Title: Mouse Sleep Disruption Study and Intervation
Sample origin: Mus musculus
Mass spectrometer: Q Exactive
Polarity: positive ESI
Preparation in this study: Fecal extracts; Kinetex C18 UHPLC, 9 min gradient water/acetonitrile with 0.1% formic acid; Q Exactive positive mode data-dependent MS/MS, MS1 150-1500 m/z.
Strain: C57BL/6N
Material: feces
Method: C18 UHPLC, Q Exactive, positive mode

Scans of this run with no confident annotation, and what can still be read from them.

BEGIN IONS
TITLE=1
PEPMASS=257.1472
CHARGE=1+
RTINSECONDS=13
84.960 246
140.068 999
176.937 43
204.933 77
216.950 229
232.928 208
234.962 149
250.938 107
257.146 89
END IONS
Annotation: The ion is C10H22N2NaO4+. A better scan would help confirm this. Confidence 0.94.
Peak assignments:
140.068 C5H11NNaO2+
257.146 precursor

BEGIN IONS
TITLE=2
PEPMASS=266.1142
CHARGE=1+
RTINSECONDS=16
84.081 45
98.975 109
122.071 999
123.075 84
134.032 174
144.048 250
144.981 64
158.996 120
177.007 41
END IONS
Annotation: [M]+ of C12H17N4OS, probably Thiamine, Cc1ncc(C[n+]2csc(CCO)c2C)c(N)n1. What was isolated is the M+1 isotope of that ion. Confidence 0.70.

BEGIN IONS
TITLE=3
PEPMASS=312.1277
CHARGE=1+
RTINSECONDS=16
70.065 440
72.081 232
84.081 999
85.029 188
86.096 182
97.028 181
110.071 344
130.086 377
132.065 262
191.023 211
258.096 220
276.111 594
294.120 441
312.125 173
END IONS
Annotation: Ion C11H22NO9+, likely [M+H]+ of C11H21NO9; structure open. A better scan would help confirm this. Confidence 0.80.
Peak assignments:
70.065 C4H8N+
72.081 C4H10N+
84.081 C5H10N+
85.029 C4H5O2+
86.096 C5H12N+
97.028 C5H5O2+
132.065 C5H10NO3+
258.096 C11H16NO6+ (loss of 3 H2O)
294.120 C11H20NO8+ (loss of H2O)

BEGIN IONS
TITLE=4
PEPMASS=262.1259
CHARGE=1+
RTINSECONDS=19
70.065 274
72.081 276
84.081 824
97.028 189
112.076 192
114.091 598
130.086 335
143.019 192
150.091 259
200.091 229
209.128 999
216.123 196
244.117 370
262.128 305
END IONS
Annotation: Ion formula probably C11H20NO6+. Class: Carboxylic acids and derivatives. A better scan would help confirm this. Confidence 0.88.
Peak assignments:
70.065 C4H8N+
72.081 C4H10N+
84.081 C5H10N+
97.028 C5H5O2+
112.076 C6H10NO+
114.091 C6H12NO+
150.091 C9H12NO+
200.091 C9H14NO4+ (loss of C2H6O2)
216.123 C10H18NO4+ (loss of CH2O2)
244.117 C11H18NO5+ (loss of H2O)
262.128 precursor

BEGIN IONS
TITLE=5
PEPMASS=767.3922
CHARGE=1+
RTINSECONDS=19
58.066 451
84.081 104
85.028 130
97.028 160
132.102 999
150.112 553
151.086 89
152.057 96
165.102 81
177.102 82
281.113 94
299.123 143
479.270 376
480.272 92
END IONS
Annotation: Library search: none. No confident formula. Small ions: 150.112 C6H16NO3+, 85.028 C4H5O2+, 84.081 C5H10N+, 58.066 C3H8N+.

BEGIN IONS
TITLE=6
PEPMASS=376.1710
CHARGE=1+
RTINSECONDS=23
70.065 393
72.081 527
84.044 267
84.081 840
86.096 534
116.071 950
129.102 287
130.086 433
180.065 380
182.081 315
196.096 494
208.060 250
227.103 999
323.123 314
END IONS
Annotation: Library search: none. Tentative formulas, best first: C15H26N3O8+ (score 0.20, explains 96%). Small ions: 116.071 C5H10NO2+, 86.096 C5H12N+, 84.081 C5H10N+, 84.044 C4H6NO+, 72.081 C4H10N+, 70.065 C4H8N+.

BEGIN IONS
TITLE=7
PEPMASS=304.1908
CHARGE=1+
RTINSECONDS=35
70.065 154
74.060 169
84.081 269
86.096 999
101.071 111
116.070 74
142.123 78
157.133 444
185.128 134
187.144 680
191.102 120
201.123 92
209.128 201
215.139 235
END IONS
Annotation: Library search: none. No confident formula. Small ions: 116.070 C5H10NO2+, 101.071 C4H9N2O+, 86.096 C5H12N+, 84.081 C5H10N+, 74.060 C3H8NO+, 70.065 C4H8N+.

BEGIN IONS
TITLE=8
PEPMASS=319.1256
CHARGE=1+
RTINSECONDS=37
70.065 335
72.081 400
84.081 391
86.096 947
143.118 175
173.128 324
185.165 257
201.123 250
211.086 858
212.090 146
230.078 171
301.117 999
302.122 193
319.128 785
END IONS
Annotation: Likely metal adduct ion. Confidence 0.55.

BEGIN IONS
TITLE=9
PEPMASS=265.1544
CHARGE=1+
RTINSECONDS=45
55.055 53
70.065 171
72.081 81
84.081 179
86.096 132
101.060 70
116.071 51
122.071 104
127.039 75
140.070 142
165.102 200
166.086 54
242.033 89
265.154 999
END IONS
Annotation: Ion C14H21N2O3+, likely [M+H]+ of C14H20N2O3; structure open. Confidence 0.74.
Peak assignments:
55.055 C4H7+
70.065 C4H8N+
72.081 C4H10N+
84.081 C5H10N+
86.096 C5H12N+
101.060 C5H9O2+
116.071 C5H10NO2+
127.039 C6H7O3+
140.070 C7H10NO2+
165.102 C9H13N2O+
166.086 C9H12NO2+ (loss of C5H9NO)
265.154 precursor

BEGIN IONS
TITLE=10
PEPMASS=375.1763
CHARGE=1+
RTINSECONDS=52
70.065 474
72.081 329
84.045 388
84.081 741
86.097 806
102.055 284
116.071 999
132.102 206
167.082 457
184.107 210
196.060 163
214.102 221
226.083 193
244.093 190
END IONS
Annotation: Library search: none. Tentative formulas, best first: C16H27N2O8+ (score 0.16, explains 91%). Small ions: 116.071 C5H10NO2+, 102.055 C4H8NO2+, 86.097 C5H12N+, 84.081 C5H10N+, 84.045 C4H6NO+, 72.081 C4H10N+, 70.065 C4H8N+.

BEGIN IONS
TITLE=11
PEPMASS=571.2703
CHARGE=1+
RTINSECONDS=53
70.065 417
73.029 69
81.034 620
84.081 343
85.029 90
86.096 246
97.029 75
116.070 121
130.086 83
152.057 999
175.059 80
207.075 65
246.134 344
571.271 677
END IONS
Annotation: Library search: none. No confident formula. Small ions: 116.070 C5H10NO2+, 86.096 C5H12N+, 85.029 C4H5O2+, 84.081 C5H10N+, 73.029 C3H5O2+, 70.065 C4H8N+.

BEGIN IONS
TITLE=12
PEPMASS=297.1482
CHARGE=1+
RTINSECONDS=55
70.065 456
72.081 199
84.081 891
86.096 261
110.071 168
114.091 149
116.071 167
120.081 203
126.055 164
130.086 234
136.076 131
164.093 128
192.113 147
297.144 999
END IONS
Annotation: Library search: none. No confident formula. Small ions: 116.071 C5H10NO2+, 86.096 C5H12N+, 84.081 C5H10N+, 72.081 C4H10N+, 70.065 C4H8N+.

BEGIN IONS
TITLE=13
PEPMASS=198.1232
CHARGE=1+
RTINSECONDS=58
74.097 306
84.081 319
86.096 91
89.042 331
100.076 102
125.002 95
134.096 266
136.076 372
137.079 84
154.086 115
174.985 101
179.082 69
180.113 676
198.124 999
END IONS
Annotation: Ion C9H16N3O2+, likely [M+H]+ of C9H15N3O2; structure open. Confidence 0.83.
Possible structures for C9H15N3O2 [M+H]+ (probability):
2-amino-6-imidazol-1-ylhexanoic acid, NC(CCCCn1ccnc1)C(=O)O, p=0.11
other, p=0.89
Peak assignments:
74.097 C4H12N+
84.081 C5H10N+
86.096 C5H12N+
100.076 C5H10NO+ (loss of C4H6N2O)
136.076 C8H10NO+ (loss of CH6N2O)
154.086 C8H12NO2+ (loss of CH4N2)
180.113 C9H14N3O+ (loss of H2O)
198.124 precursor

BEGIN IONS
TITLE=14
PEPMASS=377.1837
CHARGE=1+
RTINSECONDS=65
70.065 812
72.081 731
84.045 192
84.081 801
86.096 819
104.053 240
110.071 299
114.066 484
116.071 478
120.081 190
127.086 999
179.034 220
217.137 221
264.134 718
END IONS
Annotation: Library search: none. No confident formula. Small ions: 116.071 C5H10NO2+, 86.096 C5H12N+, 84.081 C5H10N+, 84.045 C4H6NO+, 72.081 C4H10N+, 70.065 C4H8N+.

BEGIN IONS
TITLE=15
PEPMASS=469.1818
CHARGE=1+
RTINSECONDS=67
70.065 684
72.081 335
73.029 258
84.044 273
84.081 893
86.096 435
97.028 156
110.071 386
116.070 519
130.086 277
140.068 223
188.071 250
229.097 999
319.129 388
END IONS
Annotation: Ion C21H29N2O10+, likely [M+H]+ of C21H28N2O10; structure open. A better scan would help confirm this. Confidence 0.87.
Peak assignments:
70.065 C4H8N+
72.081 C4H10N+
73.029 C3H5O2+
84.044 C4H6NO+
84.081 C5H10N+
86.096 C5H12N+
97.028 C5H5O2+
116.070 C5H10NO2+
188.071 C11H10NO2+
229.097 C13H13N2O2+
319.129 C16H19N2O5+

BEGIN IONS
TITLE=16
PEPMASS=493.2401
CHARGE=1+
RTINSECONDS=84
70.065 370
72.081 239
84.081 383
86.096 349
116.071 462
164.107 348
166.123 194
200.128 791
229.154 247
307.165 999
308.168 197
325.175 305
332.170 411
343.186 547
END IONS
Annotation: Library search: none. No confident formula. Small ions: 116.071 C5H10NO2+, 86.096 C5H12N+, 84.081 C5H10N+, 72.081 C4H10N+, 70.065 C4H8N+.

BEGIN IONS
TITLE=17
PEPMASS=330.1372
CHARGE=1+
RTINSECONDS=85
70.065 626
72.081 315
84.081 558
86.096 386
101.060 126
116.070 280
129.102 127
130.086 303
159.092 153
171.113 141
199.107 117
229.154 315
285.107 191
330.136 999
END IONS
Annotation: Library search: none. No confident formula. Small ions: 116.070 C5H10NO2+, 86.096 C5H12N+, 84.081 C5H10N+, 72.081 C4H10N+, 70.065 C4H8N+.

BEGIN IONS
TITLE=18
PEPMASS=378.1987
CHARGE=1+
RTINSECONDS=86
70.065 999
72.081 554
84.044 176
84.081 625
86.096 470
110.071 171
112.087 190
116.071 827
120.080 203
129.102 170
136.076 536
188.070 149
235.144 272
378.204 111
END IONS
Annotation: [M+H]+ of C19H27N3O5; a weak lead is Val-Tyr-Pro, CC(C)C(N)C(=O)NC(Cc1ccc(O)cc1)C(=O)N1CCCC1C(=O)O or something close to it. Class: Carboxylic acids and derivatives. Confidence 0.52.
Possible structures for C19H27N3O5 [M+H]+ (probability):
Val-Tyr-Pro, CC(C)C(N)C(=O)NC(Cc1ccc(O)cc1)C(=O)N1CCCC1C(=O)O, p=0.25
Tyr-Val-Pro, CC(C)C(NC(=O)C(N)Cc1ccc(O)cc1)C(=O)N1CCCC1C(=O)O, p=0.21
other, p=0.54
Peak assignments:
70.065 C4H8N+
72.081 C4H10N+
84.044 C4H6NO+
84.081 C5H10N+
86.096 C5H12N+
110.071 C5H8N3+
112.087 C5H10N3+
116.071 C5H10NO2+
129.102 C6H13N2O+
136.076 C8H10NO+
188.070 C11H10NO2+
235.144 C13H19N2O2+
378.204 precursor

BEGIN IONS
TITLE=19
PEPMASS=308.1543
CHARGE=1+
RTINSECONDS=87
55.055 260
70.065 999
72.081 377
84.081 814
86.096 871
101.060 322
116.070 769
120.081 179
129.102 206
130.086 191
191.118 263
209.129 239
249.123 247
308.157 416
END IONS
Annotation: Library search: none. No confident formula. Small ions: 116.070 C5H10NO2+, 86.096 C5H12N+, 84.081 C5H10N+, 72.081 C4H10N+, 70.065 C4H8N+, 55.055 C4H7+.

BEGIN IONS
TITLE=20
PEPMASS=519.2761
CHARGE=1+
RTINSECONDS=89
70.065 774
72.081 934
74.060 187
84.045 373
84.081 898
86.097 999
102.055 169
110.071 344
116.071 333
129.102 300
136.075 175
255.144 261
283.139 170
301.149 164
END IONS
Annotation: Ion formula probably C21H39N6O9+. Another ion of the same compound would help confirm this. Confidence 0.54.
Peak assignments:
70.065 C4H8N+
72.081 C4H10N+
74.060 C3H8NO+
84.045 C4H6NO+
84.081 C5H10N+
86.097 C5H12N+
102.055 C4H8NO2+
110.071 C5H8N3+
116.071 C5H10NO2+
129.102 C6H13N2O+
136.075 C8H10NO+

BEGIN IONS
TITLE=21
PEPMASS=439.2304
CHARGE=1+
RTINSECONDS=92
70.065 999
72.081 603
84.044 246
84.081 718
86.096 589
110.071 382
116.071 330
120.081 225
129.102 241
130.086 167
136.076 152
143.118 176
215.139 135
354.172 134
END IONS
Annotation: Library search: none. No confident formula. Small ions: 116.071 C5H10NO2+, 86.096 C5H12N+, 84.081 C5H10N+, 84.044 C4H6NO+, 72.081 C4H10N+, 70.065 C4H8N+.

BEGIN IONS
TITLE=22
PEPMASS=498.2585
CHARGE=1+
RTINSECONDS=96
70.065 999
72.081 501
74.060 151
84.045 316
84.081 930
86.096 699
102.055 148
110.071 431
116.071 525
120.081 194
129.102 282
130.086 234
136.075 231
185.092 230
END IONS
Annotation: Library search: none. No confident formula. Small ions: 116.071 C5H10NO2+, 102.055 C4H8NO2+, 86.096 C5H12N+, 84.081 C5H10N+, 84.045 C4H6NO+, 74.060 C3H8NO+, 72.081 C4H10N+, 70.065 C4H8N+.

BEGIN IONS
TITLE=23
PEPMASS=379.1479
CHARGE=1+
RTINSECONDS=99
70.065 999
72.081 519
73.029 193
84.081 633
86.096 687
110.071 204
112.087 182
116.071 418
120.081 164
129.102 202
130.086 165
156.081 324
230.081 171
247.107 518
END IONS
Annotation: Ion formula probably C18H23N2O7+. Another ion of the same compound would help confirm this. Confidence 0.53.
Peak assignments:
70.065 C4H8N+
72.081 C4H10N+
73.029 C3H5O2+
84.081 C5H10N+
86.096 C5H12N+
116.071 C5H10NO2+
129.102 C6H13N2O+
156.081 C11H10N+
230.081 C13H12NO3+
247.107 C13H15N2O3+

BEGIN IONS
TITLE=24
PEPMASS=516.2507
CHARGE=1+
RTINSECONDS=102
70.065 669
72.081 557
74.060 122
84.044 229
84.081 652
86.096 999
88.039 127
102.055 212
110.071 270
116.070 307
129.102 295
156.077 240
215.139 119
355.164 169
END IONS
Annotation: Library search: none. No confident formula. Small ions: 116.070 C5H10NO2+, 102.055 C4H8NO2+, 88.039 C3H6NO2+, 86.096 C5H12N+, 84.081 C5H10N+, 84.044 C4H6NO+, 74.060 C3H8NO+, 72.081 C4H10N+, 70.065 C4H8N+.

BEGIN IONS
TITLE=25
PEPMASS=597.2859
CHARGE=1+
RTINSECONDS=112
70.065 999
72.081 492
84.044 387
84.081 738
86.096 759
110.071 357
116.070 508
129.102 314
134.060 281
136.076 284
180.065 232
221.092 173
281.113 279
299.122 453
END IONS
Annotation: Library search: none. No confident formula. Small ions: 116.070 C5H10NO2+, 86.096 C5H12N+, 84.081 C5H10N+, 84.044 C4H6NO+, 72.081 C4H10N+, 70.065 C4H8N+.

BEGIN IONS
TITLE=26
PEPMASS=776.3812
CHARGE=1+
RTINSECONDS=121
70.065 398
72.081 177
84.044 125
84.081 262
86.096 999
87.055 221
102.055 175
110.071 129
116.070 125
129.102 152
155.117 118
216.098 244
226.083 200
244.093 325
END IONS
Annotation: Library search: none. No confident formula. Small ions: 116.070 C5H10NO2+, 102.055 C4H8NO2+, 87.055 C3H7N2O+, 86.096 C5H12N+, 84.081 C5H10N+, 84.044 C4H6NO+, 72.081 C4H10N+, 70.065 C4H8N+.

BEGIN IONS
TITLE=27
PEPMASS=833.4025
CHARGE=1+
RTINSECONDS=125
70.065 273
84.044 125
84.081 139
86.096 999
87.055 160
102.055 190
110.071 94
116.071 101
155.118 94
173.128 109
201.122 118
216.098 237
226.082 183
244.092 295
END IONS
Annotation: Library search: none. No confident formula. Small ions: 116.071 C5H10NO2+, 102.055 C4H8NO2+, 87.055 C3H7N2O+, 86.096 C5H12N+, 84.081 C5H10N+, 84.044 C4H6NO+, 70.065 C4H8N+.

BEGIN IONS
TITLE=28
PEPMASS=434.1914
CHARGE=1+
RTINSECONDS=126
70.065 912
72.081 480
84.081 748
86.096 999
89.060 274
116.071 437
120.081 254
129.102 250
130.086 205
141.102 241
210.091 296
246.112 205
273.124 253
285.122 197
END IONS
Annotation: Ion formula probably C21H28N3O7+. Confidence 0.53.
Peak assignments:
70.065 C4H8N+
72.081 C4H10N+
84.081 C5H10N+
86.096 C5H12N+
89.060 C4H9O2+
116.071 C5H10NO2+
129.102 C6H13N2O+
141.102 C7H13N2O+
210.091 C14H12NO+
246.112 C14H16NO3+
273.124 C15H17N2O3+
285.122 C16H17N2O3+

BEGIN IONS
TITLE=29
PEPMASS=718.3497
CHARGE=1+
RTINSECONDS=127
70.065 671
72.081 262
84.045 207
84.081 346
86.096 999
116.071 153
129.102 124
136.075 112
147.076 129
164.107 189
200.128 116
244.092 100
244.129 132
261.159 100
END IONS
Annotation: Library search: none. No confident formula. Small ions: 116.071 C5H10NO2+, 86.096 C5H12N+, 84.081 C5H10N+, 84.045 C4H6NO+, 72.081 C4H10N+, 70.065 C4H8N+.
